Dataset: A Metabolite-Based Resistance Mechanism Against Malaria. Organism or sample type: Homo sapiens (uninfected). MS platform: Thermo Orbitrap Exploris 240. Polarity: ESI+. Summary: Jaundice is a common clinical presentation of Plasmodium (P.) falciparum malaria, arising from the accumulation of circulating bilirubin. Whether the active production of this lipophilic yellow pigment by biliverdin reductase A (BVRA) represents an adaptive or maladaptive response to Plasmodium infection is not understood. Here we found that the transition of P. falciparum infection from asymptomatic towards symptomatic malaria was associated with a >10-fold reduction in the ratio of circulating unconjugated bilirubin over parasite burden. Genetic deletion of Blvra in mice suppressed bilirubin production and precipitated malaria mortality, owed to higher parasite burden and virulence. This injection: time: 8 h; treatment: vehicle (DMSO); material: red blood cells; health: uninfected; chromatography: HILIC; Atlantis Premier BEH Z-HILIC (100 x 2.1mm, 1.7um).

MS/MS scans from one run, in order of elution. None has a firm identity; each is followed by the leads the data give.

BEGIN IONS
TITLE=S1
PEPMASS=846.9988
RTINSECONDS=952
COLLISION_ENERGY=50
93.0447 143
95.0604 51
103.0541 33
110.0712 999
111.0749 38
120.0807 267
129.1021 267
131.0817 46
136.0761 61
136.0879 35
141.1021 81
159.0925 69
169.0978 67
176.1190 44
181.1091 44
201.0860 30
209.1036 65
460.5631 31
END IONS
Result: Small ions: 141.1021 C7H13N2O+, 129.1021 C6H13N2O+, 120.0807 C8H10N+, 110.0712 C5H8N3+, 95.0604 C5H7N2+, 93.0447 C5H5N2+. Often a marker: 120.0807 (phenylalanine immonium), 110.0712 (histidine immonium); isomers are possible. The spectrum may be mixed.

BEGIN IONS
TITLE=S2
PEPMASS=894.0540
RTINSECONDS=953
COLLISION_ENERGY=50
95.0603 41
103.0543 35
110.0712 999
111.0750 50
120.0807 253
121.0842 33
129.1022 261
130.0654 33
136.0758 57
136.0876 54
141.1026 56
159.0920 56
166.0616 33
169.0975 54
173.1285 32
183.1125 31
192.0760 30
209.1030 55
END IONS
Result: Small ions: 169.0975 C8H13N2O2+, 141.1026 C7H13N2O+, 136.0758 C8H10NO+, 129.1022 C6H13N2O+, 120.0807 C8H10N+, 110.0712 C5H8N3+. Often a marker: 120.0807 (phenylalanine immonium), 110.0712 (histidine immonium); isomers are possible. The spectrum may be mixed.

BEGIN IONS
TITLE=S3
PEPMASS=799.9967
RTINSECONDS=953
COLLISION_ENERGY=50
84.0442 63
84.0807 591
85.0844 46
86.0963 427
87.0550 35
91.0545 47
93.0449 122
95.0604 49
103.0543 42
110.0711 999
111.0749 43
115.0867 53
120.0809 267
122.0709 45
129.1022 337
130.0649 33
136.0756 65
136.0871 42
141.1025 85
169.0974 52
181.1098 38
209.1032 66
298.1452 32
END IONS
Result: Small ions: 169.0974 C8H13N2O2+, 141.1025 C7H13N2O+, 136.0756 C8H10NO+, 129.1022 C6H13N2O+, 120.0809 C8H10N+, 115.0867 C5H11N2O+, 110.0711 C5H8N3+, 93.0449 C5H5N2+, 86.0963 C5H12N+, 84.0807 C5H10N+, 84.0442 C4H6NO+. Often a marker: 120.0809 (phenylalanine immonium), 110.0711 (histidine immonium), 86.0963 (leucine or isoleucine immonium); isomers are possible. The spectrum may be mixed.

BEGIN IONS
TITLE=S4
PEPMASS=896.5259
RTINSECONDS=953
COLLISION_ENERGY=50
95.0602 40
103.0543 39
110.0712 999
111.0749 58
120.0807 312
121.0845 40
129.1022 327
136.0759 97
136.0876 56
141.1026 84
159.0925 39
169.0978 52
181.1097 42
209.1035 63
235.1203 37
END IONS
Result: Small ions: 141.1026 C7H13N2O+, 136.0759 C8H10NO+, 129.1022 C6H13N2O+, 120.0807 C8H10N+, 110.0712 C5H8N3+. Often a marker: 120.0807 (phenylalanine immonium), 110.0712 (histidine immonium); isomers are possible. The spectrum may be mixed.

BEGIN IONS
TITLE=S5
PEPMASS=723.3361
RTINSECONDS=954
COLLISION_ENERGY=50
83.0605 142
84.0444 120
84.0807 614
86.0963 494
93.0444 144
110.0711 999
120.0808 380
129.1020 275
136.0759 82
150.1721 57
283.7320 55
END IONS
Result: Small ions: 136.0759 C8H10NO+, 129.1020 C6H13N2O+, 120.0808 C8H10N+, 110.0711 C5H8N3+, 93.0444 C5H5N2+, 86.0963 C5H12N+, 84.0807 C5H10N+, 84.0444 C4H6NO+, 83.0605 C4H7N2+. Often a marker: 120.0808 (phenylalanine immonium), 110.0711 (histidine immonium), 86.0963 (leucine or isoleucine immonium); isomers are possible. The spectrum may be mixed.

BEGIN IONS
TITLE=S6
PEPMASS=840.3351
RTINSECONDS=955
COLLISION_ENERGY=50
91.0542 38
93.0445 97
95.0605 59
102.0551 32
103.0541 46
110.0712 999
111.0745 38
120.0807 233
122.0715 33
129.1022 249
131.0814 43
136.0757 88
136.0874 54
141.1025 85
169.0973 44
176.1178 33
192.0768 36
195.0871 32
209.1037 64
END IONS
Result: Likely multiply charged ion. This ion alone may not settle the call. The spectrum may be mixed.

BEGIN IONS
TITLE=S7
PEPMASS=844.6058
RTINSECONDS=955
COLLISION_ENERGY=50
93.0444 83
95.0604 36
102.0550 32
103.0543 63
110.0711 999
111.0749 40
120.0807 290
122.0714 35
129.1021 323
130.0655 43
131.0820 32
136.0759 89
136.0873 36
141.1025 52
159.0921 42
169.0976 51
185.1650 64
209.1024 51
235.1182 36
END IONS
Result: Small ions: 141.1025 C7H13N2O+, 136.0759 C8H10NO+, 129.1021 C6H13N2O+, 120.0807 C8H10N+, 110.0711 C5H8N3+, 103.0543 C8H7+, 93.0444 C5H5N2+. Often a marker: 120.0807 (phenylalanine immonium), 110.0711 (histidine immonium); isomers are possible. The spectrum may be mixed.

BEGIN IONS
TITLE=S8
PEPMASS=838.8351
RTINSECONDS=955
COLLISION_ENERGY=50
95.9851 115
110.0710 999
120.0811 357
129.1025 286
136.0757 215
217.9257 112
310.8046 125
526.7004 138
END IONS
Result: Small ions: 136.0757 C8H10NO+, 129.1025 C6H13N2O+, 120.0811 C8H10N+, 110.0710 C5H8N3+. Often a marker: 136.0757 (tyrosine immonium), 120.0811 (phenylalanine immonium), 110.0710 (histidine immonium); isomers are possible. The spectrum may be mixed.

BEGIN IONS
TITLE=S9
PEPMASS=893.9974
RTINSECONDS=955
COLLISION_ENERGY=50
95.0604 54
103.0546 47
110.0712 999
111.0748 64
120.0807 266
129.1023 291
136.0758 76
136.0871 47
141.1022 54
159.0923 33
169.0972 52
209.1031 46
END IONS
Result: Small ions: 169.0972 C8H13N2O2+, 141.1022 C7H13N2O+, 136.0758 C8H10NO+, 129.1023 C6H13N2O+, 120.0807 C8H10N+, 110.0712 C5H8N3+, 95.0604 C5H7N2+. Often a marker: 120.0807 (phenylalanine immonium), 110.0712 (histidine immonium); isomers are possible. The spectrum may be mixed.

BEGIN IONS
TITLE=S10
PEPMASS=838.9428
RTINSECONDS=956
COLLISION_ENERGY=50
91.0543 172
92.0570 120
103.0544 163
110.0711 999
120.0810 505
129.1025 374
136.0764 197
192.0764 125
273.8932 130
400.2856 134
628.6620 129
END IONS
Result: Small ions: 129.1025 C6H13N2O+, 120.0810 C8H10N+, 110.0711 C5H8N3+, 103.0544 C8H7+, 91.0543 C7H7+. Often a marker: 120.0810 (phenylalanine immonium), 110.0711 (histidine immonium), 91.0543 (benzyl or tropylium); isomers are possible. The spectrum may be mixed.

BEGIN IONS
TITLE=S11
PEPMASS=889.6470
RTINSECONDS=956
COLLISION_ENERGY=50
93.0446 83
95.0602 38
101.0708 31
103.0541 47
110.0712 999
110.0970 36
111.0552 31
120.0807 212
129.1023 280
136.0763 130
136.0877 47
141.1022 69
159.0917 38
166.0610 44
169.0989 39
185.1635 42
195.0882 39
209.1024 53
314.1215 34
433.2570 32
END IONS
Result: Small ions: 141.1022 C7H13N2O+, 129.1023 C6H13N2O+, 120.0807 C8H10N+, 110.0712 C5H8N3+, 93.0446 C5H5N2+. Often a marker: 120.0807 (phenylalanine immonium), 110.0712 (histidine immonium); isomers are possible. The spectrum may be mixed.

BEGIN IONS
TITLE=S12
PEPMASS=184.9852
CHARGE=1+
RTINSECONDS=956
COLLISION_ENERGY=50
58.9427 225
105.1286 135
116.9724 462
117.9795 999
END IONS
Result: Likely inorganic or metal-containing ion.

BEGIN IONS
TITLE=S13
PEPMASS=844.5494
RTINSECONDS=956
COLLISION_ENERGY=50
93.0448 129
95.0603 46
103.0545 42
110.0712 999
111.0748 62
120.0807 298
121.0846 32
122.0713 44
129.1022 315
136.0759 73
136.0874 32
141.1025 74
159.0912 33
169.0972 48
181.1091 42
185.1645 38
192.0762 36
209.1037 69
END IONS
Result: Small ions: 141.1025 C7H13N2O+, 136.0759 C8H10NO+, 129.1022 C6H13N2O+, 120.0807 C8H10N+, 110.0712 C5H8N3+, 93.0448 C5H5N2+. Often a marker: 120.0807 (phenylalanine immonium), 110.0712 (histidine immonium); isomers are possible. The spectrum may be mixed.

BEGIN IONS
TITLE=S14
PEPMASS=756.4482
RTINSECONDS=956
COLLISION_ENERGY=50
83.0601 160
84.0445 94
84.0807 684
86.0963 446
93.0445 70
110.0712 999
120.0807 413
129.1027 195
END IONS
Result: Small ions: 120.0807 C8H10N+, 110.0712 C5H8N3+, 93.0445 C5H5N2+, 86.0963 C5H12N+, 84.0807 C5H10N+, 84.0445 C4H6NO+, 83.0601 C4H7N2+. Often a marker: 120.0807 (phenylalanine immonium), 110.0712 (histidine immonium), 86.0963 (leucine or isoleucine immonium); isomers are possible. The spectrum may be mixed.

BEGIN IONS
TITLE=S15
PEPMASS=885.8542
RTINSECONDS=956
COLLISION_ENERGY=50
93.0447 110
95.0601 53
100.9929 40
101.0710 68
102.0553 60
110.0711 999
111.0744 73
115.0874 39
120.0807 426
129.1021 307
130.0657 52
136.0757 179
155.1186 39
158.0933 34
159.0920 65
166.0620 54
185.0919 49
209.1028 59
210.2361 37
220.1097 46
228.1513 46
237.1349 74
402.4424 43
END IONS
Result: Small ions: 159.0920 C10H11N2+, 136.0757 C8H10NO+, 129.1021 C6H13N2O+, 120.0807 C8H10N+, 110.0711 C5H8N3+, 102.0553 C4H8NO2+, 101.0710 C4H9N2O+, 95.0601 C5H7N2+, 93.0447 C5H5N2+. Often a marker: 136.0757 (tyrosine immonium), 120.0807 (phenylalanine immonium), 110.0711 (histidine immonium); isomers are possible. The spectrum may be mixed.
